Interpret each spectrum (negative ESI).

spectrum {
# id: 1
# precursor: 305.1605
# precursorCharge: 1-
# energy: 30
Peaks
- 260.7360 30
- 113.0614 56 <C6H9O2->
- 59.0139 100 <C2H3O2->
- 57.0344 43 <C3H5O->
}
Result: Best ion formula, uncertain: C14H25O7-. Estimated probability 0.57. Retention time: 14.1 min.

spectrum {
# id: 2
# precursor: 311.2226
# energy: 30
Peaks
- 311.2220 100 <C18H31O4- (precursor)>
- 293.2066 38
- 223.2070 99 <C15H27O- (C3H4O3 lost)>
- 216.0127 35
}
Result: C18H31O4-; most likely C18H32O4 as [M-H]-. No structure assigned. Estimated probability 0.73. The spectrum may be mixed. Retention time: 14.1 min.

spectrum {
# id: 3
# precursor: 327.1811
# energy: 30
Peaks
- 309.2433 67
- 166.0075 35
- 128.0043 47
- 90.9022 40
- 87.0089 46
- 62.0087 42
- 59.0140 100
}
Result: The ion is C17H27O6-. This scan alone may not settle the call. The spectrum may be mixed. Retention time: 14.1 min.

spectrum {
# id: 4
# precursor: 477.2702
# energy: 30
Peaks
- 113.0604 25 <C6H9O2->
- 108.8558 21
- 97.0663 61 <C6H9O->
- 94.0785 27
- 73.0295 22 <C3H5O2->
- 59.0139 100 <C2H3O2->
- 57.0346 39 <C3H5O->
}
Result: Best ion formula, uncertain: C23H41O10-. This ion alone may not settle the call. Estimated probability 0.68. The spectrum may be mixed. Retention time: 14.1 min.

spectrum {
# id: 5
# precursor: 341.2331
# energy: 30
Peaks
- 341.2329 100 <C19H33O5- (precursor)>
- 143.1444 28 <C9H19O->
- 99.8837 30
- 87.0087 44 <C3H3O3->
- 72.9942 32
- 72.0437 32
- 59.0139 60 <C2H3O2->
}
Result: Best ion formula, uncertain: C19H33O5-. Estimated probability 0.59. The spectrum may be mixed. Retention time: 14.1 min.

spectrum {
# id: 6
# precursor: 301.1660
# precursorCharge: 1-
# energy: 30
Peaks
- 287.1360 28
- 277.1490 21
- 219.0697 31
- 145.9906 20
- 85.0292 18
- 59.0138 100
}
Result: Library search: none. No formula scored well. Retention time: 14.1 min.

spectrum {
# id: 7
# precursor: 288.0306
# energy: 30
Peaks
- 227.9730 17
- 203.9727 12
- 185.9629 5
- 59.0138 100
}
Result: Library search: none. Tentative formulas, best first: C11H12Cl2N3O2- (70% of fragment height). The spectrum may be mixed. Retention time: 14.1 min.

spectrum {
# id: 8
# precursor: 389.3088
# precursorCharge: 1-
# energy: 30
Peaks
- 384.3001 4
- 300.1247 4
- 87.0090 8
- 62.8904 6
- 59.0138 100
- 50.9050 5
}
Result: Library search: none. Tentative formulas, best first: C22H45O3S- (60% of fragment height). The spectrum may be mixed. Retention time: 14.1 min.

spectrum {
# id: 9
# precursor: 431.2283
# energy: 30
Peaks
- 417.7909 24
- 270.7745 21
- 143.0719 30 <C7H11O3->
- 97.0667 22 <C6H9O->
- 87.0089 21 <C3H3O3->
- 59.0138 100 <C2H3O2->
}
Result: Best ion formula, uncertain: C21H35O9-. Estimated probability 0.85. Retention time: 14.1 min.

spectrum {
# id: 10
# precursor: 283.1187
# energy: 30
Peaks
- 239.2018 72
- 239.1657 63
- 135.8872 58
- 99.0449 95 <C5H7O2->
- 83.0500 100 <C5H7O->
- 59.0137 73 <C2H3O2->
}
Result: Best ion formula, uncertain: C14H19O6-. This scan alone may not settle the call. Estimated probability 0.88. The spectrum may be mixed. Retention time: 14.1 min.

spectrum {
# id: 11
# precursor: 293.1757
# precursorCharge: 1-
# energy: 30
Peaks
- 293.1767 78 <C17H25O4- (precursor)>
- 249.1868 43 <C16H25O2- (CO2 lost)>
- 193.1600 100 <C13H21O->
- 140.0654 30
}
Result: C17H25O4-; most likely C17H26O4 as [M-H]-. No structure assigned. Estimated probability 0.75. Retention time: 14.1 min.

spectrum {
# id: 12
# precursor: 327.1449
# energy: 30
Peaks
- 261.7056 36
- 113.0608 54 <C6H9O2->
- 59.0138 100 <C2H3O2->
}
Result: The ion is C16H23O7-. This scan alone may not settle the call. Estimated probability 0.91. The spectrum may be mixed. Retention time: 14.1 min.

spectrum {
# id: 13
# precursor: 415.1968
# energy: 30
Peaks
- 200.8280 13
- 143.0721 13 <C7H11O3->
- 87.0089 24 <C3H3O3->
- 59.0139 100 <C2H3O2->
- 57.0345 19 <C3H5O->
}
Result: Best ion formula, uncertain: C20H31O9-. Estimated probability 0.64. The spectrum may be mixed. Retention time: 14.1 min.

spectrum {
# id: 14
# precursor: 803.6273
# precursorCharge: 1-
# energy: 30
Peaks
- 730.5974 17
- 729.5922 100 <C41H82N2O6P- (C3H6O2 lost)>
- 547.8702 7
- 496.9821 8
- 351.3458 7
- 267.2324 12 <C17H31O2->
- 192.9670 8
- 168.0437 29 <C4H11NO4P->
}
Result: C44H88N2O8P-; most likely C42H85N2O6P as [M+CH3COO]-. No structure assigned. Estimated probability 0.72. Retention time: 14.1 min.

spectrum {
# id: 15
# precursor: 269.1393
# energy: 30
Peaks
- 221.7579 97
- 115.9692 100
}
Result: Best ion formula, uncertain: C14H21O5-. This scan alone may not settle the call. The spectrum may be mixed. Retention time: 14.1 min.

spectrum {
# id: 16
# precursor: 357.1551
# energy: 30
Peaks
- 338.7391 22
- 309.9661 22
- 246.9138 22
- 139.0997 20
- 128.8498 23
- 125.8594 21
- 87.0089 32 <C3H3O3->
- 59.0139 100 <C2H3O2->
}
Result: The ion is C17H25O8-. This scan alone may not settle the call. Estimated probability 0.95. The spectrum may be mixed. Retention time: 14.1 min.

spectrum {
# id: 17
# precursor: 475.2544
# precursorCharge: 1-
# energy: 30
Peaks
- 264.1207 31
- 148.8845 34
- 99.0452 54 <C5H7O2->
- 59.0140 100 <C2H3O2->
}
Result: The ion is C23H39O10-. This scan alone may not settle the call. Estimated probability 0.92. The spectrum may be mixed. Retention time: 14.1 min.

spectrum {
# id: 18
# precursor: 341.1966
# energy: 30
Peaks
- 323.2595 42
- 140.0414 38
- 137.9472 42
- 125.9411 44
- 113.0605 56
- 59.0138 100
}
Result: Best ion formula, uncertain: C18H29O6-. The spectrum may be mixed. Retention time: 14.1 min.

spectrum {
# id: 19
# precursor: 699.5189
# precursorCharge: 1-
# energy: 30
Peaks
- 353.1176 20
- 280.2377 41
- 279.2331 47 <C18H31O2->
- 251.2027 54
- 239.2016 100 <C15H27O2->
- 161.8511 17
}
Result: Best ion formula, uncertain: C43H71O7-. This scan alone may not settle the call. Estimated probability 0.73. Retention time: 14.1 min.

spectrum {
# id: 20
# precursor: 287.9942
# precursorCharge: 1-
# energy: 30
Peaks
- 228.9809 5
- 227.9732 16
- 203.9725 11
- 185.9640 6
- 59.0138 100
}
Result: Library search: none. Tentative formulas, best first: C8H8N3O5P2- (85% of fragment height). Precursor loses C2H4O2 to 227.9732. Retention time: 14.1 min.

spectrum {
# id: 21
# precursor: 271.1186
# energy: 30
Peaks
- 271.1183 100 <C13H19O6- (precursor)>
- 227.1308 43
- 183.1036 40 <C10H15O3- (C3H4O3 lost)>
- 130.9646 24
- 59.0138 50 <C2H3O2->
}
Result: Best ion formula, uncertain: C13H19O6-. This scan alone may not settle the call. Estimated probability 0.83. The spectrum may be mixed. Retention time: 14.1 min.

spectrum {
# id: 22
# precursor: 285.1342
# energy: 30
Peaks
- 285.1360 27 <C14H21O6- (precursor)>
- 267.1971 41
- 136.9489 25
- 87.0087 57 <C3H3O3->
- 59.0140 100 <C2H3O2->
- 56.0224 24
}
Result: Best ion formula, uncertain: C14H21O6-. Estimated probability 0.81. The spectrum may be mixed. Retention time: 14.1 min.

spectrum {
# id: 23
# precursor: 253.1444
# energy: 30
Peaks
- 209.1544 100 <C13H21O2- (CO2 lost)>
- 97.0664 16 <C6H9O->
- 75.0531 15
}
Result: C14H21O4-; most likely C14H22O4 as [M-H]-. No structure assigned. Estimated probability 0.79. The spectrum may be mixed. Retention time: 14.1 min.
Candidates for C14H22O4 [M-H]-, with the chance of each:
- C=C1C(=O)OC(CCCCCCCC)C1C(=O)O, p=26%
- 4-methyl-2-octyl-5-oxo-2H-furan-3-carboxylic acid, CCCCCCCCC1OC(=O)C(C)=C1C(=O)O, p=4%
- none of these, p=70%

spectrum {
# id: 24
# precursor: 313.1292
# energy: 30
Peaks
- 118.0424 24 <C8H6O-•>
- 91.0224 36
- 87.0085 33 <C3H3O3->
- 59.0137 100 <C2H3O2->
}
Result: Best ion formula, uncertain: C15H21O7-. This scan alone may not settle the call. Estimated probability 0.83. The spectrum may be mixed. Retention time: 14.1 min.

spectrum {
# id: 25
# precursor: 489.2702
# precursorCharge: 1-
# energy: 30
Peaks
- 97.0663 34 <C6H9O->
- 87.0090 58 <C3H3O3->
- 71.8873 39
- 59.0139 100 <C2H3O2->
}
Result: Best ion formula, uncertain: C24H41O10-. This scan alone may not settle the call. Estimated probability 0.73. The spectrum may be mixed. Retention time: 14.1 min.

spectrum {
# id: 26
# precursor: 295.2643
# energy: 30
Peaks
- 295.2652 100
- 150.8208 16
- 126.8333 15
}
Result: Best ion formula, uncertain: C19H35O2-. May be an in-source fragment. The spectrum may be mixed. Retention time: 14.1 min.

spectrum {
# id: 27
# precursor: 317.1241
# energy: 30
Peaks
- 113.0604 20 <C6H9O2->
- 107.9809 15
- 99.0452 57 <C5H7O2->
- 91.9075 13
- 87.0092 29 <C3H3O3->
- 85.0754 14
- 59.0138 100 <C2H3O2->
- 57.0347 24 <C3H5O->
}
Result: Best ion formula, uncertain: C14H21O8-. Estimated probability 0.57. The spectrum may be mixed. Retention time: 14.1 min.

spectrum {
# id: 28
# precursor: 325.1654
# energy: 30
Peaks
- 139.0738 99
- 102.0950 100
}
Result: Best ion formula, uncertain: C17H25O6-. This scan alone may not settle the call. The spectrum may be mixed. Retention time: 14.1 min.

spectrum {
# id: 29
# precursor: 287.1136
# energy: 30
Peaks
- 287.1145 9 <C13H19O7- (precursor)>
- 227.9745 12
- 203.9735 5
- 113.0611 6 <C6H9O2->
- 87.0086 6 <C3H3O3->
- 59.0138 100 <C2H3O2->
}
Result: Best ion formula, uncertain: C13H19O7-. Estimated probability 0.56. The spectrum may be mixed. Retention time: 14.1 min.

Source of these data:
Acquired on: Thermo Orbitrap ID-X Tribrid
Run type: pooled QC
Method: negative mode lipidomics, C18
Sample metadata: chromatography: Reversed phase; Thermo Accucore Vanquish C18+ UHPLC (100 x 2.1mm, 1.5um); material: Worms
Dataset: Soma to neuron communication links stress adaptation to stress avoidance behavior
